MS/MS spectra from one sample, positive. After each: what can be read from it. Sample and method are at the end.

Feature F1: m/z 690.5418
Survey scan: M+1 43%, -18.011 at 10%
over 40% at m/z 549.523 [C36H69O3+]; 85.101 [C6H13+].
10 to 40% at m/z 266.247 [C17H32NO+]; 99.117 [C7H15+]; 72.946; 111.118; 148.973; 179.969 [C3H3NO6P+].
Call: Likely the lipid PE O-33:1 (C38H76NO7P, [M+H]+). Retention time: 14.8 min. Energy setting: 30.

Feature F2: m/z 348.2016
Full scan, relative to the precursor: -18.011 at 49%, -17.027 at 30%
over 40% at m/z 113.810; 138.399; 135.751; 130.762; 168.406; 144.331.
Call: Tentative composition C16H30NO7+. Another ion of the same compound would help confirm this. Some main peaks are unassigned, so the spectrum may be mixed. Retention time: 14.8 min. Energy setting: 30.

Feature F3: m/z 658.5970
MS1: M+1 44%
over 40% at m/z 97.101 [C7H13+]; 111.116 [C8H15+]; 125.133 [C9H17+]; 83.085 [C6H11+].
10 to 40% at m/z 133.086; 89.060; 85.101 [C6H13+]; 71.086 [C5H11+]; 339.289 [C21H39O3+]; 113.060 [C6H9O2+]; 139.148 [C10H19+]; 95.086 [C7H11+]; 177.112; 359.029.
up to 10% at m/z 601.133; 256.057; 167.179 [C12H23+]; 451.810; 341.069; 115.101.
Call: Tentative composition C39H80NO6+. Retention time: 14.8 min. Energy setting: 30.
Ranked candidates for C39H76O6 [M+NH4]+: CC(CCCCCCCCCCCCCCCCCCCCCCCCCCCCCCC(=O)O)OC1OC(C)C(O)CC1O, p=0.38; something else, p=0.62

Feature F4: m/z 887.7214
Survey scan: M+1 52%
over 40% at m/z 184.074 [C5H15NO4P+].
10 to 40% at m/z 309.781; 496.899; 225.138 [C15H17N2+].
Call: C50H100N2O8P+; most likely C50H96NO8P as [M+NH4]+. No structure assigned. Likely class: Glycerophospholipids. Retention time: 14.8 min. Energy setting: 30.

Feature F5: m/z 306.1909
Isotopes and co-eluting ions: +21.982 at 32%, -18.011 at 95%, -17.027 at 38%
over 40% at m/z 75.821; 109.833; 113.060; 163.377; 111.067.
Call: Composition C14H28NO6+; not identified further. Another ion of the same compound would help confirm this. Some main peaks are unassigned, so the spectrum may be mixed. Retention time: 14.8 min. Energy setting: 30.

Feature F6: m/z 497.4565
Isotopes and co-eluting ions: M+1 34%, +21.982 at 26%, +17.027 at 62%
over 40% at m/z 97.101 [C7H13+]; 83.086 [C6H11+]; 111.117 [C8H15+]; 57.070 [C4H9+]; 125.133 [C9H17+]; 71.086 [C5H11+].
10 to 40% at m/z 69.070 [C5H9+]; 85.101 [C6H13+]; 99.887; 178.961.
Call: Tentative composition C31H61O4+. This scan alone may not settle the call. Retention time: 14.8 min. Energy setting: 30.

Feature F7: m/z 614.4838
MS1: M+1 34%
over 40% at m/z 133.086 [C6H13O3+]; 89.060 [C4H9O2+].
10 to 40% at m/z 127.865.
Call: C31H68NO10+; most likely C31H64O10 as [M+NH4]+. No structure assigned. Retention time: 14.8 min. Energy setting: 30.
Ranked candidates for C31H64O10 [M+NH4]+: CCCCCCCCCCCCCOCCOCCOCCOCCOCCOCCOCCOCCOCCO, p=0.19; something else, p=0.81

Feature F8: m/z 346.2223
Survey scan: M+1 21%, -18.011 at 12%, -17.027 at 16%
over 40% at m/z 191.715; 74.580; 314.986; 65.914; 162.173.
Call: Tentative composition C17H32NO6+. This scan alone may not settle the call. Some main peaks are unassigned, so the spectrum may be mixed. Retention time: 14.8 min. Energy setting: 30.

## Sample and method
Species: Caenorhabditis elegans
Mass spectrometer: Thermo Orbitrap ID-X Tribrid
Medium: NGM plates with OP50, 51 mM NaCl
Method: positive mode lipidomics, C18
Genotype: wild type
Time: day 1 adult
Material: whole worms (day 1 adults)
Run details: sample source: C.Elegans tissue
Dataset: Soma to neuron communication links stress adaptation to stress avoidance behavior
